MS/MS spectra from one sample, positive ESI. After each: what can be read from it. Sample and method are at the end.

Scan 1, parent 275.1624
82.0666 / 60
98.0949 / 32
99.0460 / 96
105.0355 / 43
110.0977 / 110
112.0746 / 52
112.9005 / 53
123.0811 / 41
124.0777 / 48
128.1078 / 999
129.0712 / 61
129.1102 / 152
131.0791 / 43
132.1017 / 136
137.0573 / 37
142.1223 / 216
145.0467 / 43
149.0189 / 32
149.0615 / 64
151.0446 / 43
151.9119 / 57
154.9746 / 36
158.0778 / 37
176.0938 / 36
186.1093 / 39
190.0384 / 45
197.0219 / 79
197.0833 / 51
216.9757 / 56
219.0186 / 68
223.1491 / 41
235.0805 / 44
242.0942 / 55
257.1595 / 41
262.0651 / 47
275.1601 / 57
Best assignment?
Small ions: 110.0977 C7H12N+. Ranked ion formulas (unconfirmed): C12H23N2O5+, score 0.10. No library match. It comes off at 0.6 min.

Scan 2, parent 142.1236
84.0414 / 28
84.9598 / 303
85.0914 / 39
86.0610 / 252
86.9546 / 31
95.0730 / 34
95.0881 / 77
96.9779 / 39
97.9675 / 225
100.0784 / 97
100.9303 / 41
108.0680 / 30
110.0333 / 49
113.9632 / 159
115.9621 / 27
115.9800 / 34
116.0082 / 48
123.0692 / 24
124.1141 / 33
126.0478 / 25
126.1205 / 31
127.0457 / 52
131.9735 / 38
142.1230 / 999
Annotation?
Best ion formula, uncertain: C8H16NO+. It comes off at 0.8 min.

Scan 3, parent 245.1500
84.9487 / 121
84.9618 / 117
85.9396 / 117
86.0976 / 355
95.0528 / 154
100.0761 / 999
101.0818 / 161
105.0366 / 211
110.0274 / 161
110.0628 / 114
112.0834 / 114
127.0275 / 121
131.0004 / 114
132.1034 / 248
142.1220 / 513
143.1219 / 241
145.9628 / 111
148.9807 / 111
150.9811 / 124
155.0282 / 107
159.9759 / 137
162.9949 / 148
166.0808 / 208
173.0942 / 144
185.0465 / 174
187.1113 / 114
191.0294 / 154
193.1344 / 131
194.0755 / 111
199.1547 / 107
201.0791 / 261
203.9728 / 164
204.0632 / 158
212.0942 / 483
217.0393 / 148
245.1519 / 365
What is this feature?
Best ion formula, uncertain: C11H21N2O4+. Some main peaks are unassigned, so the spectrum may be mixed. It comes off at 1.2 min.

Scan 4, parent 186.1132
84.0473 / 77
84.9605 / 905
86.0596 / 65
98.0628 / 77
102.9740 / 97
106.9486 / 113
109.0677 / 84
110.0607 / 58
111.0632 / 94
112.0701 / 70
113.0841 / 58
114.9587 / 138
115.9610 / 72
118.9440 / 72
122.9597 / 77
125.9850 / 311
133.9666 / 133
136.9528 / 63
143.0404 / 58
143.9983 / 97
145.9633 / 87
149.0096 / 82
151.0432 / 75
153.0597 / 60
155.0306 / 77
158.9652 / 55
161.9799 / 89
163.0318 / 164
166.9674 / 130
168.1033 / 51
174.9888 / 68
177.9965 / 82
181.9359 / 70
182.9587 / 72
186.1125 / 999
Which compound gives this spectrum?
Best ion formula, uncertain: C9H16NO3+. Some main peaks are unassigned, so the spectrum may be mixed. It comes off at 1.9 min.

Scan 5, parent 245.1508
84.0422 / 60
84.0828 / 187
86.0595 / 999 = C4H8NO+
86.0972 / 290 = C5H12N+
87.0636 / 159
95.0500 / 83 = C6H7O+
100.0781 / 60
110.0731 / 117
115.0535 / 68
117.0682 / 58
119.0521 / 60
120.0811 / 70 = C8H10N+
128.0691 / 68
128.1076 / 268 = C7H14NO+
131.0019 / 56
132.1009 / 510
135.0901 / 56
146.0973 / 54 = C10H12N+ loss of CH9NO4
148.0859 / 93
148.1192 / 83
152.1166 / 89
163.0407 / 75
174.0996 / 81
182.0227 / 81
182.1626 / 72
190.1710 / 89
191.0052 / 83
199.1009 / 56
199.1431 / 151
216.1185 / 56
221.9804 / 77
228.1617 / 173
229.1642 / 72
230.1373 / 70
235.1219 / 103
245.1546 / 457
Identity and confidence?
Likely formula C11H20N2O4 ([M+H]+, ion C11H21N2O4+). Likely class: Carboxylic acids and derivatives. It comes off at 2.5 min.
Candidates for C11H20N2O4 [M+H]+, with the chance of each: 0.31 hydroxyprolyl-l-leucine, CC(C)CC(NC(=O)C1CC(O)CN1)C(=O)O; 0.18 Hydroxyprolyl-Isoleucine, CCC(C)C(NC(=O)C1CC(O)CN1)C(=O)O; 0.51 something else

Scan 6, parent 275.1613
75.0317 / 77
83.0490 / 104 = C5H7O+
86.0595 / 288 = C4H8NO+
86.0974 / 245 = C5H12N+
87.0429 / 66
95.0891 / 176
98.0608 / 360 = C5H8NO+
99.0623 / 128
114.0366 / 82
116.0710 / 999 = C5H10NO2+
117.0696 / 176 = C9H9+
123.0401 / 75 = C2H7N2O4+
123.0851 / 70
128.1064 / 178
130.0673 / 219
132.0814 / 315 = C9H10N+
132.1046 / 98
136.0762 / 199 = C8H10NO+
136.9689 / 66
144.0813 / 112 = C10H10N+
145.0582 / 67
145.0795 / 86
156.0485 / 139
157.1101 / 106
159.0941 / 599
170.0574 / 120 = C8H10O4+•
181.0652 / 67
183.0204 / 78
199.1211 / 77
210.0876 / 70
211.1439 / 118 = C11H19N2O2+ loss of CH2O2 + H2O
257.0894 / 80
257.1601 / 131
258.1549 / 94
259.1108 / 325
275.1616 / 125 = C12H23N2O5+ (precursor)
What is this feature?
Best ion formula, uncertain: C12H23N2O5+. It comes off at 2.6 min.

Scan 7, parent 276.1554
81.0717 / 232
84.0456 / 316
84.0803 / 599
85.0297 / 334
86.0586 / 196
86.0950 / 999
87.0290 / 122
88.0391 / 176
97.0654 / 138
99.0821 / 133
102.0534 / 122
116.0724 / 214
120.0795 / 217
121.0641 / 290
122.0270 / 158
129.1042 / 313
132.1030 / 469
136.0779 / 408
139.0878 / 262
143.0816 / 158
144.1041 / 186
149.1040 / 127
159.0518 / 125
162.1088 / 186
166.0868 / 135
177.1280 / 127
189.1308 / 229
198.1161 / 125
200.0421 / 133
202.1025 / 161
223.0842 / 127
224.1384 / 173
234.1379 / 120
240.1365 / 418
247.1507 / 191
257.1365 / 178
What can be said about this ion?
Small ions: 143.0816 C6H11N2O2+, 139.0878 C7H11N2O+, 132.1030 C6H14NO2+, 88.0391 C3H6NO2+, 85.0297 C4H5O2+, 84.0803 C5H10N+, 84.0456 C4H6NO+. Possible markers: 84.0803 (lysine or pipecolate immonium), 84.0456 (glutamate or glutamine fragment). Formula: undetermined. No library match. It comes off at 2.6 min.

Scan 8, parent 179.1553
77.0383 / 5
105.0681 / 8
109.0765 / 293 = C6H9N2+ loss of C5H10
110.0776 / 25
116.9652 / 6
120.0264 / 6
120.0825 / 14
121.0741 / 7
121.1051 / 5
123.0435 / 14
126.0478 / 9
136.1117 / 9
139.0070 / 5
146.0958 / 6
150.0908 / 9
151.1216 / 6
179.1553 / 999 = C11H19N2+ (precursor)
Annotation?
Best ion formula, uncertain: C11H19N2+. The call may need more than this one scan. It comes off at 2.6 min.

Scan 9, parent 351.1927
85.0279 / 20
86.0965 / 51 = C5H12N+
107.0470 / 32
114.0364 / 27
118.0665 / 18
120.0809 / 25
121.0661 / 38
134.0575 / 29
135.0698 / 224
142.0521 / 22
143.0862 / 19
146.0448 / 16
146.0650 / 15
147.0816 / 22
159.0689 / 53
167.1034 / 15
170.0602 / 28
174.0936 / 102
192.1027 / 999 = C11H14NO2+
193.0804 / 16
193.1080 / 100
194.1173 / 15
198.1140 / 63 = C10H16NO3+
207.1176 / 20
207.1473 / 16
210.0810 / 15
222.1252 / 43
225.0564 / 19
236.1291 / 21
243.1449 / 38
258.1153 / 16
275.0661 / 24
305.1957 / 24
310.0611 / 15
332.2106 / 23
351.1904 / 103 = C18H27N2O5+ (precursor)
Annotation?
Best ion formula, uncertain: C18H27N2O5+. It comes off at 2.8 min.

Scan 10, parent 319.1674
95.0278 / 38
108.0470 / 32
109.0784 / 35
109.1013 / 45 = C8H13+
112.0775 / 117
115.0539 / 60 = C9H7+
116.0659 / 37
117.0594 / 43
118.0662 / 165 = C8H8N+
119.0722 / 147
122.0384 / 46
128.1074 / 193 = C7H14NO+
129.0721 / 38
132.0825 / 101
137.0623 / 66
143.0735 / 35
145.0510 / 46 = C6H9O4+
151.0686 / 50
151.0917 / 32
154.0875 / 217 = C8H12NO2+
158.0968 / 255 = C11H12N+
160.0818 / 146
176.1078 / 999 = C11H14NO+
177.0582 / 42
177.1110 / 228
185.0103 / 34
191.0895 / 40
200.0595 / 37
240.1660 / 36
246.1634 / 36
251.0907 / 36
269.0803 / 37
272.1051 / 68
286.1842 / 35
299.1734 / 62
319.1711 / 100
Annotation?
Best ion formula, uncertain: C17H23N2O4+. It comes off at 2.8 min.

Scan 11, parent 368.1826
83.0490 / 18
89.0596 / 45 = C4H9O2+
115.0733 / 29
120.0576 / 45
121.0774 / 33
121.1014 / 23
133.0858 / 22
133.1006 / 26
136.0488 / 63
137.0581 / 33
148.0512 / 202 = C7H6N3O+
148.0936 / 18
149.0583 / 36
149.0972 / 38
162.0689 / 19
165.1304 / 36
167.0701 / 35
181.0646 / 20
185.0793 / 32
197.1290 / 19
199.0864 / 20
209.1508 / 54 = C8H21N2O4+
215.0203 / 18
218.1302 / 549 = C12H16N3O+
219.1349 / 63
221.1021 / 20
235.0834 / 32
236.1411 / 999 = C12H18N3O2+
237.1437 / 145
274.1202 / 19
285.0922 / 23
309.1268 / 19
315.1347 / 18
339.0796 / 19
349.1746 / 21
366.1343 / 26
What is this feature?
Likely formula C17H25N3O6 ([M+H]+, ion C17H26N3O6+). Likely class: Pyrimidine nucleosides. It comes off at 2.9 min.
Candidates for C17H25N3O6 [M+H]+, with the chance of each: 0.15 CCCCCC(O)c1cnc2ccn(C3OC(CO)C(O)C3O)c(=O)n12 (in silico); 0.85 something else

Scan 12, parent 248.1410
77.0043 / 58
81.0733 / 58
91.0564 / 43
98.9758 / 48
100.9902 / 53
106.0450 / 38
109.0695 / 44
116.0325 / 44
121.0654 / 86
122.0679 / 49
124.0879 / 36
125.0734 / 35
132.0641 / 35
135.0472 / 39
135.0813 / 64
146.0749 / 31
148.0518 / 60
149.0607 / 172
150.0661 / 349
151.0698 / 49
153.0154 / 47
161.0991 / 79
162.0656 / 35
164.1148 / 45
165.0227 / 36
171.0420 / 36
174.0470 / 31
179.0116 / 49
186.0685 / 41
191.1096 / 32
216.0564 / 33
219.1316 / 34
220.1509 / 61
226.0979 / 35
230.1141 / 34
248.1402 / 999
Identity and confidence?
[M+H]+ of C13H17N3O2; a weak lead is 3,N4-4-Oxo-(2E)-nonenal-cytosine, CCCCCC(=O)Cc1cnc2cc[nH]c(=O)n12 or something close to it. It comes off at 2.9 min.

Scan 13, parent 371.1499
107.0474 / 90
115.0549 / 95 = C9H7+
133.0639 / 98
149.0625 / 50
159.0808 / 51 = C11H11O+
161.0601 / 189 = C10H9O2+
165.0682 / 50
167.0714 / 999 = C9H11O3+
168.0755 / 104
175.0773 / 196
178.0784 / 80
187.0752 / 331 = C12H11O2+
189.0709 / 94 = C15H9+
190.0764 / 71
191.0728 / 96
192.0829 / 51
199.0772 / 121 = C13H11O2+
202.0759 / 74
203.0875 / 51 = C16H11+
207.0780 / 56
218.0723 / 51
219.0840 / 102
231.0793 / 63
234.0621 / 50
235.0757 / 66 = C16H11O2+
249.0880 / 54
251.0747 / 67
261.0992 / 50
281.1162 / 172
309.1112 / 287
310.1222 / 78
321.1140 / 88 = C20H17O4+ loss of CH6O2
322.1225 / 63
341.1414 / 205 = C20H21O5+ loss of CH2O
353.1432 / 99
369.2258 / 69
Identity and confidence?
Best ion formula, uncertain: C21H23O6+. It comes off at 3.0 min.
Candidates for C21H24O7 [M+H-H2O]+, with the chance of each: 0.20 Simulanol, COc1cc(C2Oc3c(OC)cc(C=CCO)cc3C2CO)cc(OC)c1O; 0.80 something else

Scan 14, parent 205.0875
91.0534 / 105
93.0432 / 95
107.0514 / 95
109.0667 / 100
115.0562 / 427
117.0698 / 450 = C9H9+ loss of C3H4O3
118.0727 / 72
122.0956 / 82
126.0529 / 82
130.0456 / 102
134.0973 / 100
141.0996 / 181
143.0464 / 74
144.0517 / 146
145.0664 / 296 = C10H9O+ loss of C2H4O2
146.0732 / 130 = C10H10O+•
147.0465 / 181
147.0813 / 97 = C10H11O+ loss of C2H2O2
149.0957 / 102 = C10H13O+ loss of C2O2
150.0558 / 72
150.0905 / 179
155.0584 / 100
161.0594 / 82 = C10H9O2+ loss of C2H4O
163.0307 / 97
163.1129 / 256
164.0583 / 89
165.0103 / 107
172.0125 / 135
173.0616 / 999 = C11H9O2+ loss of CH4O
174.0663 / 82
178.1234 / 97
181.0400 / 89
183.0241 / 97
185.0883 / 92
189.0889 / 89
190.0642 / 465 = C11H10O3+•
Identity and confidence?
Likely formula C12H12O3 ([M+H]+, ion C12H13O3+). It comes off at 3.2 min.

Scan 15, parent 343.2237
81.0715 / 67
93.0691 / 59 = C7H9+
99.0459 / 80
105.0342 / 339 = C7H5O+
106.0368 / 66
109.1014 / 80 = C8H13+
110.0602 / 162 = C6H8NO+
111.0678 / 425
112.1129 / 82 = C7H14N+
113.0594 / 83 = C6H9O2+
119.0848 / 71
123.0838 / 67
125.0962 / 105 = C8H13O+
127.1099 / 61
128.0681 / 74
138.0922 / 120 = C8H12NO+
153.0929 / 117
156.0607 / 60
163.0764 / 999 = C10H11O2+
166.1220 / 105
180.1423 / 171
184.1323 / 285
198.1499 / 951 = C11H20NO2+
199.1557 / 75
202.1472 / 61
208.1298 / 94
209.1269 / 79
209.1548 / 96 = C13H21O2+
227.1604 / 63
257.1903 / 84
275.2031 / 74
292.1149 / 63
293.2124 / 103
325.2100 / 135
326.2147 / 89
343.2284 / 83
What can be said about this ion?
Best ion formula, uncertain: C17H31N2O5+. It comes off at 3.3 min.

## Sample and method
Sample origin: Homo sapiens
Mass spectrometer: maXis
Study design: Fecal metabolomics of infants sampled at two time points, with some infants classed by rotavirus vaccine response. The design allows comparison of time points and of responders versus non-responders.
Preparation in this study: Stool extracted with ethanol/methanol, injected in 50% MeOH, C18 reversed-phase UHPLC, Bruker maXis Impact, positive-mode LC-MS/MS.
Recent antibiotic use: <1 month
Material: stool
Clinical group: rotavirus vaccine non-responder
Extract: ethanol extraction
Data set: CMI - UVA Fecal Metabolomics 10.11.2018
